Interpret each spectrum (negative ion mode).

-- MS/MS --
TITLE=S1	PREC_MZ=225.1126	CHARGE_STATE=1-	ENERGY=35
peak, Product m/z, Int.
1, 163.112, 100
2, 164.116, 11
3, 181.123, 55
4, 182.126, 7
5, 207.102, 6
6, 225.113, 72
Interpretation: Tentatively the lipid FA 12:3;O2 (C12H18O4, [M-H]-). RT = 7.3 min.
Annotated peaks: 225.113 = C12H17O4- (precursor); 207.102 = C12H15O3- (H2O lost); 181.123 = C11H17O2- (CO2 lost); 163.112 = C11H15O- (CH2O3 lost)

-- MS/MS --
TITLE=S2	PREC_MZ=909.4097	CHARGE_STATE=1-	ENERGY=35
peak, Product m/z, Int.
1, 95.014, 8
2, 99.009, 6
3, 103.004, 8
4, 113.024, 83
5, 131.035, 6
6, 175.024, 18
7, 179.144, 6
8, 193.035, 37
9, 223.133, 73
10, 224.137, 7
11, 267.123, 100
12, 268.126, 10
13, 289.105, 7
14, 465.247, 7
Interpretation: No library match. No formula scored well. By mass alone: 131.035 C5H7O4-, 113.024 C5H5O3-, 103.004 C3H3O4-, 99.009 C4H3O3-, 95.014 C5H3O2-. Commonly read as 113.024 (hexuronic acid or hexose fragment), though other structures fit. RT = 7.6 min

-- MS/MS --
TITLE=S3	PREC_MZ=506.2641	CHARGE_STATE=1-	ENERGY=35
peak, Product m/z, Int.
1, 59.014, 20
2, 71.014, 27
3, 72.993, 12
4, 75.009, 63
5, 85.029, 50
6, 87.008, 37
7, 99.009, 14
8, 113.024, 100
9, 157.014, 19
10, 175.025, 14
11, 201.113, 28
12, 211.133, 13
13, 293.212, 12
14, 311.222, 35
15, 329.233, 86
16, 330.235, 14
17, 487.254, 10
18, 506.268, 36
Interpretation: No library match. Tentative formulas, best first: C29H36N3O5- 0.44. By mass alone: 157.014 C6H5O5-, 113.024 C5H5O3-, 99.009 C4H3O3-, 87.008 C3H3O3-, 85.029 C4H5O2-, 75.009 C2H3O3-, 72.993 C2HO3-, 71.014 C3H3O2-, 59.014 C2H3O2-. Commonly read as 113.024 (hexuronic acid or hexose fragment), though other structures fit. RT = 7.2 min

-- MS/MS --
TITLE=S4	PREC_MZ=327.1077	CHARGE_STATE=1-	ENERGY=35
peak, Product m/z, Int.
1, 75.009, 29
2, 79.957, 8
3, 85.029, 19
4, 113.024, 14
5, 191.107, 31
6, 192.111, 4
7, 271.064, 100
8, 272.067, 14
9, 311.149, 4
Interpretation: Likely formula C15H20O8 ([M-H]-, ion C15H19O8-). RT = 7.3 min

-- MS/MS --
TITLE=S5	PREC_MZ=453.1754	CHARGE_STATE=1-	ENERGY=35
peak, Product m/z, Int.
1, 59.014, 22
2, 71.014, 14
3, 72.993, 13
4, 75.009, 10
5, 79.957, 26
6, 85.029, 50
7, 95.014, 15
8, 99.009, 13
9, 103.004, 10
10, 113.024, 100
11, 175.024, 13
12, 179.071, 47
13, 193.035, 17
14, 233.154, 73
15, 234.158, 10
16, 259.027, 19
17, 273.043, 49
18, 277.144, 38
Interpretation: [M-H]- of C22H30O10; probably alpha-CEHC glucuronide, Cc1c(C)c2c(c(C)c1OC1OC(C(=O)O)C(O)C(O)C1O)CCC(C)(CCC(=O)O)O2 or a near isomer. Class: Organooxygen compounds. RT = 7.2 min.
Possible structures for C22H30O10 [M-H]- (probability): alpha-CEHC glucuronide, Cc1c(C)c2c(c(C)c1OC1OC(C(=O)O)C(O)C(O)C1O)CCC(C)(CCC(=O)O)O2, p=0.17; other, p=0.83
Annotated peaks: 277.144 = C16H21O4-; 233.154 = C15H21O2-; 193.035 = C6H9O7-; 179.071 = C10H11O3-; 175.024 = C6H7O6-; 113.024 = C5H5O3-; 103.004 = C3H3O4-; 99.009 = C4H3O3-; 95.014 = C5H3O2-; 85.029 = C4H5O2-; 75.009 = C2H3O3-; 72.993 = C2HO3-; 71.014 = C3H3O2-; 59.014 = C2H3O2-

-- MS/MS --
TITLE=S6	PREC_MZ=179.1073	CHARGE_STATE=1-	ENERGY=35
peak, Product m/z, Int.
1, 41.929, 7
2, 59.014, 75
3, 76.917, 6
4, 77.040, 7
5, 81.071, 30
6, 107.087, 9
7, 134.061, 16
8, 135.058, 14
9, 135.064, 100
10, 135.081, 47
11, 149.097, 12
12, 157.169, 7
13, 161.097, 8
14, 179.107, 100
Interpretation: Likely formula C11H16O2 ([M-H]-, ion C11H15O2-). RT = 7.2 min.
Annotated peaks: 179.107 = C11H15O2- (precursor); 161.097 = C11H13O- (H2O lost); 149.097 = C10H13O- (CH2O lost); 135.081 = C9H11O- (C2H4O lost); 107.087 = C8H11- (C3H4O2 lost); 81.071 = C6H9- (C5H6O2 lost); 77.040 = C6H5-; 59.014 = C2H3O2-

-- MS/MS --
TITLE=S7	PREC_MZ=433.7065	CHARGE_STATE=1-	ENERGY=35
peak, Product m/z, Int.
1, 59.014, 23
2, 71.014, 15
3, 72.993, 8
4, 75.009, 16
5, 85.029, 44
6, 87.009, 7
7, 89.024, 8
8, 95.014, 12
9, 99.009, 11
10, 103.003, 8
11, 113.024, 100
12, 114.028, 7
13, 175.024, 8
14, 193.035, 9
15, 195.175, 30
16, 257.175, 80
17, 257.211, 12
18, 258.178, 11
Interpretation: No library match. No formula scored well. By mass alone: 113.024 C5H5O3-, 103.003 C3H3O4-, 99.009 C4H3O3-, 95.014 C5H3O2-, 89.024 C3H5O3-, 87.009 C3H3O3-, 85.029 C4H5O2-, 75.009 C2H3O3-, 72.993 C2HO3-, 71.014 C3H3O2-, 59.014 C2H3O2-. Commonly read as 113.024 (hexuronic acid or hexose fragment), though other structures fit. RT = 7.7 min

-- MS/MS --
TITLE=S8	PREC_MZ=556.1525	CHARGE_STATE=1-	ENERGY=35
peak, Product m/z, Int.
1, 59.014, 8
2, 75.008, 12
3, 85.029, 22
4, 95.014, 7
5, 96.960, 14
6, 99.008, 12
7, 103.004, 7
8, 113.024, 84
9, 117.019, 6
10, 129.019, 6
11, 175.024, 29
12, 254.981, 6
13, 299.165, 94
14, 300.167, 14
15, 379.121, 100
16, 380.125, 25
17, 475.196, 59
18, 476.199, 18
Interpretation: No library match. No formula scored well. By mass alone: 129.019 C5H5O4-, 117.019 C4H5O4-, 113.024 C5H5O3-, 103.004 C3H3O4-, 99.008 C4H3O3-, 95.014 C5H3O2-, 85.029 C4H5O2-, 75.008 C2H3O3-, 59.014 C2H3O2-. Commonly read as 113.024 (hexuronic acid or hexose fragment), though other structures fit. RT = 7.2 min

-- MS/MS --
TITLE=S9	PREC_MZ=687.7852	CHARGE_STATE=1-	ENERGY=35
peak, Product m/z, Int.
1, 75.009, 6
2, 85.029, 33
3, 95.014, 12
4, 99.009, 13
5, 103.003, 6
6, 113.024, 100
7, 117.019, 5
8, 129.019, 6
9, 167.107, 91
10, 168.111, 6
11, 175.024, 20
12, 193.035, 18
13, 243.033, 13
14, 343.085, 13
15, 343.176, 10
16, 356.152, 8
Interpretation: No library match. No formula scored well. By mass alone: 167.107 C10H15O2-, 129.019 C5H5O4-, 117.019 C4H5O4-, 113.024 C5H5O3-, 103.003 C3H3O4-, 99.009 C4H3O3-, 95.014 C5H3O2-, 85.029 C4H5O2-, 75.009 C2H3O3-. Commonly read as 113.024 (hexuronic acid or hexose fragment), though other structures fit. RT = 7.4 min

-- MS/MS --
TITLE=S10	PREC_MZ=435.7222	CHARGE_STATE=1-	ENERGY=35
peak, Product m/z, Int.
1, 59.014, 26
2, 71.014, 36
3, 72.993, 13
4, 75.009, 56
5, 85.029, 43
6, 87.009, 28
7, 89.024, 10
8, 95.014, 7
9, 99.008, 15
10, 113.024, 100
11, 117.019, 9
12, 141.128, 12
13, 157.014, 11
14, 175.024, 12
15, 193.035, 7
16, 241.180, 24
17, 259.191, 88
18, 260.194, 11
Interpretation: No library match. No formula scored well. By mass alone: 157.014 C6H5O5-, 141.128 C9H17O-, 117.019 C4H5O4-, 113.024 C5H5O3-, 99.008 C4H3O3-, 95.014 C5H3O2-, 89.024 C3H5O3-, 87.009 C3H3O3-, 85.029 C4H5O2-, 75.009 C2H3O3-, 72.993 C2HO3-, 71.014 C3H3O2-, 59.014 C2H3O2-. Commonly read as 113.024 (hexuronic acid or hexose fragment), though other structures fit. RT = 7.4 min

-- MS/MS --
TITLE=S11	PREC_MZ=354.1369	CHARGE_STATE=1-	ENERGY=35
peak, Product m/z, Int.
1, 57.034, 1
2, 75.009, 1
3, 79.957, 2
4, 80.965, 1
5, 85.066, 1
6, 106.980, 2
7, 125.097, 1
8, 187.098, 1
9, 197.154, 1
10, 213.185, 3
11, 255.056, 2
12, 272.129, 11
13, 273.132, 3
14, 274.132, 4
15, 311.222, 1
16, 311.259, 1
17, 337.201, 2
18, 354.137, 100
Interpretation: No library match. No formula scored well. By mass alone: 125.097 C8H13O-, 85.066 C5H9O-, 75.009 C2H3O3-, 57.034 C3H5O-. RT = 7.7 min

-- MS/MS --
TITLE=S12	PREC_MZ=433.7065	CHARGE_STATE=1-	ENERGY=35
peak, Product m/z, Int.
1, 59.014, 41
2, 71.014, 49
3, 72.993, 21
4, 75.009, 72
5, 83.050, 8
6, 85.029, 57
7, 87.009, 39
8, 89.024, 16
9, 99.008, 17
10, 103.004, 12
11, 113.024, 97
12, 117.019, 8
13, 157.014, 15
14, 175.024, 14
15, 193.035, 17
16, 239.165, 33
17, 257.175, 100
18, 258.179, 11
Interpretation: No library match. No formula scored well. By mass alone: 157.014 C6H5O5-, 117.019 C4H5O4-, 113.024 C5H5O3-, 103.004 C3H3O4-, 99.008 C4H3O3-, 89.024 C3H5O3-, 87.009 C3H3O3-, 85.029 C4H5O2-, 83.050 C5H7O-, 75.009 C2H3O3-, 72.993 C2HO3-, 71.014 C3H3O2-, 59.014 C2H3O2-. Commonly read as 113.024 (hexuronic acid or hexose fragment), 89.024 (lactate), though other structures fit. RT = 7.3 min

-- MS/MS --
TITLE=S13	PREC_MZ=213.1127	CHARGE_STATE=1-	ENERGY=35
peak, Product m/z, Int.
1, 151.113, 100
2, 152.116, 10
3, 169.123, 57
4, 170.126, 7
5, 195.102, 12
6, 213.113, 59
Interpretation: Tentatively the lipid FA 11:2;O2 (C11H18O4, [M-H]-). RT = 7.2 min.
Annotated peaks: 213.113 = C11H17O4- (precursor); 195.102 = C11H15O3- (H2O lost); 169.123 = C10H17O2- (CO2 lost); 151.113 = C10H15O- (CH2O3 lost)

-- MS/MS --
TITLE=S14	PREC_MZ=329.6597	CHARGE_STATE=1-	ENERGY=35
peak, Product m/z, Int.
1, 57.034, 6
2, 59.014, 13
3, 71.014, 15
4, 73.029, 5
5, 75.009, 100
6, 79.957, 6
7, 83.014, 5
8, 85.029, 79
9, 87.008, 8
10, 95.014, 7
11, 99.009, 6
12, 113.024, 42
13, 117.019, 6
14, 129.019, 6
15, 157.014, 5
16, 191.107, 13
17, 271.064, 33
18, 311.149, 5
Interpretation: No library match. No formula scored well. By mass alone: 129.019 C5H5O4-, 117.019 C4H5O4-, 113.024 C5H5O3-, 99.009 C4H3O3-, 95.014 C5H3O2-, 87.008 C3H3O3-, 85.029 C4H5O2-, 83.014 C4H3O2-, 75.009 C2H3O3-, 73.029 C3H5O2-, 71.014 C3H3O2-, 59.014 C2H3O2-, 57.034 C3H5O-. Commonly read as 113.024 (hexuronic acid or hexose fragment), though other structures fit. RT = 7.3 min

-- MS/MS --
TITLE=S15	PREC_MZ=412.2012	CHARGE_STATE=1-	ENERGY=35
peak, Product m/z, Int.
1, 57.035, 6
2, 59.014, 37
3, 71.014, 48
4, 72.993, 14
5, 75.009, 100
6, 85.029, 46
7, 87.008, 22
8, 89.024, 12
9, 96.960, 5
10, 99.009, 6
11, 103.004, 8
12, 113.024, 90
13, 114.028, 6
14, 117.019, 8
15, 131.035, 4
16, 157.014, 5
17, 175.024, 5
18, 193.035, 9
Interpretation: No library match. Tentative formulas, best first: C17H36NO6P2- 0.52. Top candidate: [M-H]- of C17H37NO6P2. If C17H36NO6P2-: fragment formulas: 113.024 C5H5O3-, 99.009 C4H3O3-, 89.024 C3H5O3-, 87.008 C3H3O3-, 85.029 C4H5O2-, 75.009 C2H3O3-, 72.993 C2HO3-, 71.014 C3H3O2-, 59.014 C2H3O2-, 57.035 C3H5O-. RT = 7.7 min

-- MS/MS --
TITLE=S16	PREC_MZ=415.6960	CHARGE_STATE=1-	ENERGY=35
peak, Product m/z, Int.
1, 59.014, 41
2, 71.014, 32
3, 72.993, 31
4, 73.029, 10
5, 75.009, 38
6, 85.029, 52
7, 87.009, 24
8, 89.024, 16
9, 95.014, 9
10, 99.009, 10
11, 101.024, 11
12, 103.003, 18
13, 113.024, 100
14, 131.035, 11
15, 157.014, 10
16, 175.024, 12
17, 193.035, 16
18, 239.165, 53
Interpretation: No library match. No formula scored well. By mass alone: 157.014 C6H5O5-, 131.035 C5H7O4-, 113.024 C5H5O3-, 103.003 C3H3O4-, 101.024 C4H5O3-, 99.009 C4H3O3-, 95.014 C5H3O2-, 89.024 C3H5O3-, 87.009 C3H3O3-, 85.029 C4H5O2-, 75.009 C2H3O3-, 73.029 C3H5O2-, 72.993 C2HO3-, 71.014 C3H3O2-, 59.014 C2H3O2-. Commonly read as 113.024 (hexuronic acid or hexose fragment), 89.024 (lactate), though other structures fit. RT = 7.3 min

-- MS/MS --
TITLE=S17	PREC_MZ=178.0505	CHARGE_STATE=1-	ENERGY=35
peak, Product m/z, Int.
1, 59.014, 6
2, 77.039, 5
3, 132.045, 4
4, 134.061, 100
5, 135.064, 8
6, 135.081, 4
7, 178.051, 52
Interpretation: Tentatively Hippuric acid, O=C(O)CNC(=O)c1ccccc1 (C9H9NO3, [M-H]-). RT = 7.1 min.
Possible structures for C9H9NO3 [M-H]- (probability): Hippuric acid, O=C(O)CNC(=O)c1ccccc1, p=0.69; other, p=0.31
Annotated peaks: 178.051 = C9H8NO3- (precursor); 134.061 = C8H8NO- (CO2 lost); 132.045 = C8H6NO- (CH2O2 lost); 77.039 = C6H5-; 59.014 = C2H3O2-

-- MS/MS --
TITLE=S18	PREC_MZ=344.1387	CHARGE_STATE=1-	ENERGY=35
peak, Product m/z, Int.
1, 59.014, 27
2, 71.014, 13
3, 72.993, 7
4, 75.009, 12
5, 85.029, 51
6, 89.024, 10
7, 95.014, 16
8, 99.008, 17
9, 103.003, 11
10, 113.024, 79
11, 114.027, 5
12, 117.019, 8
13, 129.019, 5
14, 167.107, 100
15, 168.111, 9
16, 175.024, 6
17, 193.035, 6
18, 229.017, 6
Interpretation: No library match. Tentative formulas, best first: C12H28NO6P2- 0.28. By mass alone: 167.107 C10H15O2-, 117.019 C4H5O4-, 113.024 C5H5O3-, 103.003 C3H3O4-, 99.008 C4H3O3-, 95.014 C5H3O2-, 89.024 C3H5O3-, 85.029 C4H5O2-, 75.009 C2H3O3-, 72.993 C2HO3-, 71.014 C3H3O2-, 59.014 C2H3O2-. Commonly read as 113.024 (hexuronic acid or hexose fragment), though other structures fit. RT = 7.4 min

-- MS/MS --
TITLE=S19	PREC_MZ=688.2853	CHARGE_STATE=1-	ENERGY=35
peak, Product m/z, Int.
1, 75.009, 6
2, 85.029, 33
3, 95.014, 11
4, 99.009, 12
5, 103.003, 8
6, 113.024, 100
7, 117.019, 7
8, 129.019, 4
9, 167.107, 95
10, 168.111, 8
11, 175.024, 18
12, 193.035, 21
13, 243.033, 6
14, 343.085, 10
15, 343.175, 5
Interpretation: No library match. Tentative formulas, best first: C24H50NO21- 0.41. By mass alone: 167.107 C10H15O2-, 117.019 C4H5O4-, 113.024 C5H5O3-, 103.003 C3H3O4-, 99.009 C4H3O3-, 95.014 C5H3O2-, 85.029 C4H5O2-, 75.009 C2H3O3-. Commonly read as 113.024 (hexuronic acid or hexose fragment), though other structures fit. RT = 7.4 min

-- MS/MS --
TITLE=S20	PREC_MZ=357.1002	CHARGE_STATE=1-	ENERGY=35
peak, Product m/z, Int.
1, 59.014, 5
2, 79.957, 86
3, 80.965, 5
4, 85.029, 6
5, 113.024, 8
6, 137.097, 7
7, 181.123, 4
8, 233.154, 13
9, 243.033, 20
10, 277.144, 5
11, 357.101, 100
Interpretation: Tentatively Cc1c(C)c2c(c(C)c1OS(=O)(=O)O)CCC(C)(CCC(=O)O)O2 (C16H22O7S, [M-H]-). RT = 7.4 min.
Possible structures for C16H22O7S [M-H]- (probability): Cc1c(C)c2c(c(C)c1OS(=O)(=O)O)CCC(C)(CCC(=O)O)O2, p=0.64; Cc1c(C)c(OS(=O)(=O)O)c(C)c(CCC2(C)CCC(=O)O2)c1O, p=0.09; other, p=0.27
Annotated peaks: 357.101 = C16H21O7S- (precursor); 277.144 = C16H21O4- (SO3 lost); 243.033 = C10H11O5S-; 233.154 = C15H21O2-; 181.123 = C11H17O2-; 137.097 = C9H13O-; 113.024 = C5H5O3-; 85.029 = C4H5O2-; 80.965 = HO3S-; 59.014 = C2H3O2-

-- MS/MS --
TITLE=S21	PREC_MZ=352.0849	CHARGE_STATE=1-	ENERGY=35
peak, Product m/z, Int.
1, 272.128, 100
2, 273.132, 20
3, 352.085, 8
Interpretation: Likely formula C16H19NO6S ([M-H]-, ion C16H18NO6S-). RT = 7.6 min.
Annotated peaks: 352.085 = C16H18NO6S- (precursor); 272.128 = C16H18NO3- (SO3 lost)

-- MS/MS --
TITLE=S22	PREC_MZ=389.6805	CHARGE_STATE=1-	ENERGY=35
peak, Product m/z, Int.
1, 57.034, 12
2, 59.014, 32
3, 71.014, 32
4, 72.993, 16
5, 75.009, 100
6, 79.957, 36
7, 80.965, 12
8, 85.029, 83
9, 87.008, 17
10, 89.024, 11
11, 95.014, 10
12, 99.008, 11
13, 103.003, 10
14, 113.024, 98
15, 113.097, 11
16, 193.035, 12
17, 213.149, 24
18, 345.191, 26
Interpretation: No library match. No formula scored well. By mass alone: 113.097 C7H13O-, 113.024 C5H5O3-, 103.003 C3H3O4-, 99.008 C4H3O3-, 95.014 C5H3O2-, 89.024 C3H5O3-, 87.008 C3H3O3-, 85.029 C4H5O2-, 75.009 C2H3O3-, 72.993 C2HO3-, 71.014 C3H3O2-, 59.014 C2H3O2-, 57.034 C3H5O-. Commonly read as 113.024 (hexuronic acid or hexose fragment), though other structures fit. RT = 7.2 min

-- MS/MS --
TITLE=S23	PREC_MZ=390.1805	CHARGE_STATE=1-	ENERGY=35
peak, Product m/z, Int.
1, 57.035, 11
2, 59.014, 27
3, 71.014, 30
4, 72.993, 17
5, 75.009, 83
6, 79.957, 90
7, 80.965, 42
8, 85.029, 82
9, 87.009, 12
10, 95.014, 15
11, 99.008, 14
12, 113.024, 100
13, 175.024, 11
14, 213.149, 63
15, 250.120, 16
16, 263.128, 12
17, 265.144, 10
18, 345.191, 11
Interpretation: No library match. No formula scored well. By mass alone: 113.024 C5H5O3-, 99.008 C4H3O3-, 95.014 C5H3O2-, 87.009 C3H3O3-, 85.029 C4H5O2-, 75.009 C2H3O3-, 72.993 C2HO3-, 71.014 C3H3O2-, 59.014 C2H3O2-, 57.035 C3H5O-. Commonly read as 113.024 (hexuronic acid or hexose fragment), though other structures fit. RT = 7.2 min

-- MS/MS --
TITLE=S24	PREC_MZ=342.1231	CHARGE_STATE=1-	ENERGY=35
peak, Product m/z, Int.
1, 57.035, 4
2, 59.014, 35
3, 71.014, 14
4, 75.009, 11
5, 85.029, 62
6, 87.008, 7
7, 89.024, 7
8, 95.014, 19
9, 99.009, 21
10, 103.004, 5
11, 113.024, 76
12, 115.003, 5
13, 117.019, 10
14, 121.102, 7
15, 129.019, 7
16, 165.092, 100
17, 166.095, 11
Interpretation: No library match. No formula scored well. By mass alone: 165.092 C10H13O2-, 129.019 C5H5O4-, 121.102 C9H13-, 117.019 C4H5O4-, 115.003 C4H3O4-, 113.024 C5H5O3-, 103.004 C3H3O4-, 99.009 C4H3O3-, 95.014 C5H3O2-, 89.024 C3H5O3-, 87.008 C3H3O3-, 85.029 C4H5O2-, 75.009 C2H3O3-, 71.014 C3H3O2-, 59.014 C2H3O2-. Commonly read as 113.024 (hexuronic acid or hexose fragment), though other structures fit. RT = 7.3 min

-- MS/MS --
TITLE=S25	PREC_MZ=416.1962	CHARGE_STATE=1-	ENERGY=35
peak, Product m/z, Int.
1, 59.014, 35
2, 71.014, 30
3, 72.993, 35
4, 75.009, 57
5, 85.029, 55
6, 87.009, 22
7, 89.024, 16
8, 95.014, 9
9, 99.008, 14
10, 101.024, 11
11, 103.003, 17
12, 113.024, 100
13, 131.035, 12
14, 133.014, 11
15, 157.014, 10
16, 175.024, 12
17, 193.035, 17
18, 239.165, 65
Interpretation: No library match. Tentative formulas, best first: C16H36NO7P2- 0.32. By mass alone: 157.014 C6H5O5-, 131.035 C5H7O4-, 113.024 C5H5O3-, 103.003 C3H3O4-, 101.024 C4H5O3-, 99.008 C4H3O3-, 95.014 C5H3O2-, 89.024 C3H5O3-, 87.009 C3H3O3-, 85.029 C4H5O2-, 75.009 C2H3O3-, 72.993 C2HO3-, 71.014 C3H3O2-, 59.014 C2H3O2-. Commonly read as 113.024 (hexuronic acid or hexose fragment), 89.024 (lactate), though other structures fit. RT = 7.3 min

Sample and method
Mass spectrometer: Thermo Orbitrap Exploris 480
Preparation in this study: Urine mixed 1:1 with acetonitrile, centrifuged, vacuum-dried, redissolved in 2% acetonitrile. Reversed-phase UPLC HSS C18 with Thermo Orbitrap Exploris 480.
This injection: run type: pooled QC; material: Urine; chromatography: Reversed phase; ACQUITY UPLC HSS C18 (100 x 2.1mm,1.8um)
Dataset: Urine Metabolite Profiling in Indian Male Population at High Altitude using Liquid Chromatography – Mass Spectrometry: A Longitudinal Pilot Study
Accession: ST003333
